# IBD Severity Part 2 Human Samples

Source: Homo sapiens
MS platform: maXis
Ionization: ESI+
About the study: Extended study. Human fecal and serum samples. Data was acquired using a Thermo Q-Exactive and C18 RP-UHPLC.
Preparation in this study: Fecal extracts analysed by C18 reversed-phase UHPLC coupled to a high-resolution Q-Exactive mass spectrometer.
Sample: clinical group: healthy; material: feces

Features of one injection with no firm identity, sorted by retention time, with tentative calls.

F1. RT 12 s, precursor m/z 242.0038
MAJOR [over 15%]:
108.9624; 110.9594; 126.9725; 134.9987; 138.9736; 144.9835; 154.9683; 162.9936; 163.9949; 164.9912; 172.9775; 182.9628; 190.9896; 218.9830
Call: Likely inorganic or metal-containing ion.

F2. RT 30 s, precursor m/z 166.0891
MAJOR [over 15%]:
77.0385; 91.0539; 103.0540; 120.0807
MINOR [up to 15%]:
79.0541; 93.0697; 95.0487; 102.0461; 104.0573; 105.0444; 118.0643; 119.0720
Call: [M+H]+ of C9H11NO2; a weak lead is Phenylalanine, NC(Cc1ccccc1)C(=O)O or something close to it.
Possible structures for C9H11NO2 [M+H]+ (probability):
  Phenylalanine, NC(Cc1ccccc1)C(=O)O: 36%
  not listed: 64%
Fragment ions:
  120.0807 C8H10N+
  103.0540 C8H7+
  95.0487 C6H7O+
  93.0697 C7H9+
  91.0539 C7H7+
  79.0541 C6H7+
  77.0385 C6H5+

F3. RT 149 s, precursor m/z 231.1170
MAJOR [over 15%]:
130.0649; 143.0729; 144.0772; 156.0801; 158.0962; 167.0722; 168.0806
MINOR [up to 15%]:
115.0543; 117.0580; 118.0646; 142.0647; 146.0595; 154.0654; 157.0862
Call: [M+H]+ of C13H14N2O2; probably Tetrahydroharman-3-carboxylic acid, CC1NC(C(=O)O)Cc2c1[nH]c1ccccc21 or a near isomer. Class: Harmala alkaloids.
Possible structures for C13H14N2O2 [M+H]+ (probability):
  Tetrahydroharman-3-carboxylic acid, CC1NC(C(=O)O)Cc2c1[nH]c1ccccc21: 42%
  not listed: 58%
Fragment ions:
  168.0806 C12H10N+
  158.0962 C11H12N+
  156.0801 C11H10N+
  154.0654 C11H8N+
  146.0595 C9H8NO+
  142.0647 C10H8N+
  130.0649 C9H8N+
  118.0646 C8H8N+
  115.0543 C9H7+

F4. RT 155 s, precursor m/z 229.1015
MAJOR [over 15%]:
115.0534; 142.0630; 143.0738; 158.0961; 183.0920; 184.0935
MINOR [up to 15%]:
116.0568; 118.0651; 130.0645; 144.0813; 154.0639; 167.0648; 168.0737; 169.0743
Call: Ion formula probably C13H13N2O2+.
Fragment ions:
  183.0920 C12H11N2+
  169.0743 C11H9N2+
  158.0961 C11H12N+
  154.0639 C11H8N+
  144.0813 C10H10N+
  142.0630 C10H8N+
  130.0645 C9H8N+
  118.0651 C8H8N+
  115.0534 C9H7+

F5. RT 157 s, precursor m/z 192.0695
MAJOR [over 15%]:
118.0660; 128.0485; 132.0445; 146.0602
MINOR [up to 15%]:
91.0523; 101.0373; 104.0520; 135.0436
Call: Probably not a sample metabolite as such: calcium adduct ion, CaC7H12N4+.

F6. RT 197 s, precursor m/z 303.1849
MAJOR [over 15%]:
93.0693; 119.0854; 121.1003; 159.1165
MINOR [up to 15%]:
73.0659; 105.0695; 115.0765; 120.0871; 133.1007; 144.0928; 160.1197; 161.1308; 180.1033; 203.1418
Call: Ion formula probably C15H27O6+. This scan alone may not settle the call.
Fragment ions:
  203.1418 C14H19O+
  161.1308 C12H17+
  159.1165 C12H15+
  133.1007 C10H13+
  121.1003 C9H13+
  119.0854 C9H11+
  115.0765 C6H11O2+
  105.0695 C8H9+
  93.0693 C7H9+
  73.0659 C4H9O+

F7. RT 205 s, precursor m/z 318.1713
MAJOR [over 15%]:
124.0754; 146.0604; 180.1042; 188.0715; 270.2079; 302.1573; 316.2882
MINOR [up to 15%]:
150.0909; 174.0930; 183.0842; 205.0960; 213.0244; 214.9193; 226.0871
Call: Ion formula probably C18H24NO4+.

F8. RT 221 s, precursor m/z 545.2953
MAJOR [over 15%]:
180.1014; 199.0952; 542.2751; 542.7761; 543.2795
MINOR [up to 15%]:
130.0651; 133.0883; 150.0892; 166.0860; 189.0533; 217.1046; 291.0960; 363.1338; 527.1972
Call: Ion formula probably C38H38N2Na+. Another ion of the same compound would help confirm this.
